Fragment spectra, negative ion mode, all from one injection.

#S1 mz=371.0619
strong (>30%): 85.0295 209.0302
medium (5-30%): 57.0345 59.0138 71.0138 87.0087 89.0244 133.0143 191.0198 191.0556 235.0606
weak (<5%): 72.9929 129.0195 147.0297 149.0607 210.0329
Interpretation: [M-H]- of C15H16O11; best candidate, uncertain: 2-O-caffeoylglucaric acid, O=C(C=Cc1ccc(O)c(O)c1)OC(C(=O)O)C(O)C(O)C(O)C(=O)O. (p = 0.65). Collision energy 27.5.
Annotated peaks: 57.0345 C3H5O-; 59.0138 C2H3O2-; 71.0138 C3H3O2-; 85.0295 C4H5O2-; 87.0087 C3H3O3-; 89.0244 C3H5O3-; 133.0143 C4H5O5-; 191.0198 C6H7O7-; 191.0556 C7H11O6-; 209.0302 C6H9O8-
Candidates for C15H16O11 [M-H]-, with the chance of each: 2-O-caffeoylglucaric acid, O=C(C=Cc1ccc(O)c(O)c1)OC(C(=O)O)C(O)C(O)C(O)C(=O)O: 0.65; O=C(C=Cc1ccc(O)c(O)c1)OC(=O)C(O)C(O)C(O)C(O)C(=O)O: 0.07; not listed: 0.28

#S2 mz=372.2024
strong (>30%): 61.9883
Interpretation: Tentative formulas, best first: C18H30NO7- 0.79. Collision energy 27.5.

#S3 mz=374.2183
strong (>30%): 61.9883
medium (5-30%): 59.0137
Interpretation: Tentative formulas, best first: C18H32NO7- 0.81. By mass alone: 59.0137 C2H3O2-. Collision energy 27.5.

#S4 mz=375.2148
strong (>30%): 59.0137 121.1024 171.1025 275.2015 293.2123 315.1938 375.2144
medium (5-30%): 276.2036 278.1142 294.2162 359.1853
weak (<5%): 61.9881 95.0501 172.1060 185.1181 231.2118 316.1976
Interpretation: Neutral losses: C2H4O2 to 315.1938. By mass alone: 121.1024 C9H13-, 59.0137 C2H3O2-. Collision energy 27.5.

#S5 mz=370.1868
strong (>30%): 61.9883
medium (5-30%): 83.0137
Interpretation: Tentative formulas, best first: C18H28NO7- 0.82. By mass alone: 83.0137 C4H3O2-. Collision energy 27.5.

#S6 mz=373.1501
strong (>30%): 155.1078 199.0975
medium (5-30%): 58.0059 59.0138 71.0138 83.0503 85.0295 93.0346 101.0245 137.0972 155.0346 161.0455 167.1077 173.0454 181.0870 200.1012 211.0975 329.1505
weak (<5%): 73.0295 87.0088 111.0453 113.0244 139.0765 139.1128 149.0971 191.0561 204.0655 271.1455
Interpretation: Tentative formulas, best first: C17H25O9- 0.89. If right, neutral C17H26O9, [M-H]-. Under C17H25O9-: assigned ions: 211.0975 C11H15O4-, 199.0975 C10H15O4-, 191.0561 C7H11O6-, 181.0870 C10H13O3-, 173.0454 C7H9O5-, 167.1077 C10H15O2-, 161.0455 C6H9O5-, 155.1078 C9H15O2-, 155.0346 C7H7O4-, 149.0971 C10H13O-, 139.1128 C9H15O-, 139.0765 C8H11O2-, 137.0972 C9H13O-, 113.0244 C5H5O3-, 111.0453 C6H7O2-, 101.0245 C4H5O3-, 93.0346 C6H5O-, 85.0295 C4H5O2-, 83.0503 C5H7O-, 71.0138 C3H3O2-, 59.0138 C2H3O2-. Neutral losses: C6H10O5 to 211.0975. Collision energy 27.5.

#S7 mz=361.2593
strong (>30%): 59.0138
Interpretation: Ion formula probably C19H37O6-. (p = 0.87). Collision energy 27.5.
Annotated peaks: 59.0138 C2H3O2-

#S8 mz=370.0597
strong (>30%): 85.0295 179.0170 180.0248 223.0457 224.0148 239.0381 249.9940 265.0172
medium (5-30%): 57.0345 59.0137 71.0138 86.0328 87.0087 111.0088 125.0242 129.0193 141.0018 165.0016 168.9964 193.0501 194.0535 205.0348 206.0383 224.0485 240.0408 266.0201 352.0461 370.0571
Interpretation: Tentative formulas, best first: C15H16NO8S- 0.38. By mass alone: 111.0088 C5H3O3-, 87.0087 C3H3O3-, 85.0295 C4H5O2-, 71.0138 C3H3O2-, 59.0137 C2H3O2-, 57.0345 C3H5O-. Collision energy 27.5.

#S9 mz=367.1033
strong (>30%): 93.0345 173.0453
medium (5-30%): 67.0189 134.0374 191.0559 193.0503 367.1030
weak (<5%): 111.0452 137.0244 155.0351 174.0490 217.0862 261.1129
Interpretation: Likely 3-O-Feruloylquinic acid, COc1cc(C=CC(=O)OC2CC(O)(C(=O)O)CC(O)C2O)ccc1O (C17H20O9, [M-H]-). Likely class: Organooxygen compounds. (p = 0.77). Collision energy 27.5.
Annotated peaks: 67.0189 C4H3O-; 93.0345 C6H5O-; 111.0452 C6H7O2-; 134.0374 C8H6O2-•; 137.0244 C7H5O3-; 155.0351 C7H7O4-; 173.0453 C7H9O5- (*C1CC(O)(C(=O)O)CC(O)C1O); 191.0559 C7H11O6- quinate; 193.0503 C10H9O4- (*OC(=O)C=Cc1ccc(O)c(OC)c1); 367.1030 C17H19O9- (precursor)
Candidates for C17H20O9 [M-H]-, with the chance of each: 3-O-Feruloylquinic acid, COc1cc(C=CC(=O)OC2CC(O)(C(=O)O)CC(O)C2O)ccc1O: 0.77; 4-Feruloylquinic acid, COc1cc(C=CC(=O)OC2C(O)CC(O)(C(=O)O)CC2O)ccc1O: 0.09; not listed: 0.14

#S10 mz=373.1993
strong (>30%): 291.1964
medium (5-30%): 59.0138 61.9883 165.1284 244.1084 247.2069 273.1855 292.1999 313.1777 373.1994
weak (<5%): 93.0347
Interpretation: Neutral losses: C2H4O2 to 313.1777. By mass alone: 59.0138 C2H3O2-. Collision energy 27.5.

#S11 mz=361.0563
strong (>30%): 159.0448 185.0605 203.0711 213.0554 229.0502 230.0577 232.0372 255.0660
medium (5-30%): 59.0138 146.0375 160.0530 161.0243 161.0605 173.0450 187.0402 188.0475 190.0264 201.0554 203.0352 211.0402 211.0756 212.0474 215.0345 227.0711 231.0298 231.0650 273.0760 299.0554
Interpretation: C17H13O9-; most likely C17H14O9 as [M-H]-. No structure assigned. (p = 0.95). Collision energy 27.5.
Annotated peaks: 59.0138 C2H3O2-; 146.0375 C9H6O2-•; 159.0448 C10H7O2-; 160.0530 C10H8O2-•; 161.0243 C9H5O3-; 161.0605 C10H9O2-; 185.0605 C12H9O2-; 187.0402 C11H7O3-; 188.0475 C11H8O3-•; 201.0554 C12H9O3-; 203.0352 C11H7O4-; 211.0402 C13H7O3-; 212.0474 C13H8O3-•; 213.0554 C13H9O3-; 215.0345 C12H7O4-; 227.0711 C14H11O3-; 229.0502 C13H9O4-; 231.0298 C12H7O5-; 232.0372 C12H8O5-•; 255.0660 C15H11O4-

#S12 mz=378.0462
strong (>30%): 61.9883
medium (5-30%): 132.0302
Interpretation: Tentative formulas, best first: C16H12NO10- 0.49. Collision energy 27.5.

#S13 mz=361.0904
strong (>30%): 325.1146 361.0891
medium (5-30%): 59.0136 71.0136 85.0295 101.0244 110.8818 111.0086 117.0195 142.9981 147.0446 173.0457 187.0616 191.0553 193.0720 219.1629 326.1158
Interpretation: Neutral losses: HCl to 325.1146. By mass alone: 117.0195 C4H5O4-, 111.0086 C5H3O3-, 101.0244 C4H5O3-, 85.0295 C4H5O2-, 71.0136 C3H3O2-, 59.0136 C2H3O2-. Collision energy 27.5.

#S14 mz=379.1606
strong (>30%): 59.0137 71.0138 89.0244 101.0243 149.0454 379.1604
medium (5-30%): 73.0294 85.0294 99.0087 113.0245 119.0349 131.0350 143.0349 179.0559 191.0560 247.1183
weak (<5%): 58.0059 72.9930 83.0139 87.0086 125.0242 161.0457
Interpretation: [M-H]- of C16H28O10; a weak lead is 3-Methyl-3-butenyl apiosyl-(1->6)-glucoside, C=C(C)CCOC1OC(COC2OCC(O)(CO)C2O)C(O)C(O)C1O or something close to it. Likely class: Fatty Acyls. (p = 0.51). Collision energy 27.5.
Annotated peaks: 59.0137 C2H3O2-; 71.0138 C3H3O2-; 73.0294 C3H5O2-; 83.0139 C4H3O2-; 85.0294 C4H5O2-; 89.0244 C3H5O3-; 99.0087 C4H3O3-; 101.0243 C4H5O3-; 113.0245 C5H5O3-; 119.0349 C4H7O4-; 131.0350 C5H7O4-; 143.0349 C6H7O4-; 149.0454 C5H9O5-; 161.0457 C6H9O5-; 179.0559 C6H11O6-; 191.0560 C7H11O6-; 247.1183 C11H19O6-; 379.1604 C16H27O10- (precursor)
Candidates for C16H28O10 [M-H]-, with the chance of each: 3-Methyl-3-butenyl apiosyl-(1->6)-glucoside, C=C(C)CCOC1OC(COC2OCC(O)(CO)C2O)C(O)C(O)C1O: 0.10; not listed: 0.90

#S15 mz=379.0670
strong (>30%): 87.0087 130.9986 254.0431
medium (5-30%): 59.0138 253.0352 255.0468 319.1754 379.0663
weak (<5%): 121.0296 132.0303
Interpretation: Ion formula probably C17H15O10-. (p = 0.83). Collision energy 27.5.
Annotated peaks: 59.0138 C2H3O2-; 87.0087 C3H3O3-; 121.0296 C7H5O2-; 130.9986 C4H3O5-; 253.0352 C11H9O7-; 254.0431 C11H10O7-•; 379.0663 C17H15O10- (precursor)

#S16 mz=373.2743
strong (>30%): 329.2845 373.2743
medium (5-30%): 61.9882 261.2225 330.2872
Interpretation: [M-H]- of C24H38O3; a weak lead is Ginkgolic acid ii, CCCCCCC=CCCCCCCCCCc1cccc(O)c1C(=O)O or something close to it. (p = 0.55). Collision energy 27.5.
Annotated peaks: 261.2225 C18H29O-; 329.2845 C23H37O- (loss of CO2); 373.2743 C24H37O3- (precursor)
Candidates for C24H38O3 [M-H]-, with the chance of each: Ginkgolic acid ii, CCCCCCC=CCCCCCCCCCc1cccc(O)c1C(=O)O: 0.55; 18-(3-hydroxyphenyl)octadec-9-enoic acid, O=C(O)CCCCCCCC=CCCCCCCCCc1cccc(O)c1: 0.03; not listed: 0.42

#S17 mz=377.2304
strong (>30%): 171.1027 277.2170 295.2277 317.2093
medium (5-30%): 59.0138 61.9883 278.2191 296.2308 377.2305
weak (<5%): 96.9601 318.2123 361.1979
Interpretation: Neutral losses: C2H4O2 to 317.2093. By mass alone: 171.1027 C9H15O3-, 59.0138 C2H3O2-. Collision energy 27.5.

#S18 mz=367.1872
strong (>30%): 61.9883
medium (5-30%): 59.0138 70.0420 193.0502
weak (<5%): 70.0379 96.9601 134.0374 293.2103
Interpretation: Ion formula probably C18H27N2O6-. (p = 0.81). Collision energy 27.5.
Annotated peaks: 59.0138 C2H3O2-; 193.0502 C10H9O4-

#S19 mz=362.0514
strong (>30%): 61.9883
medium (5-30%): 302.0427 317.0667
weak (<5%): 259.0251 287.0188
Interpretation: Tentative formulas, best first: C16H12NO9- 0.66. Collision energy 27.5.
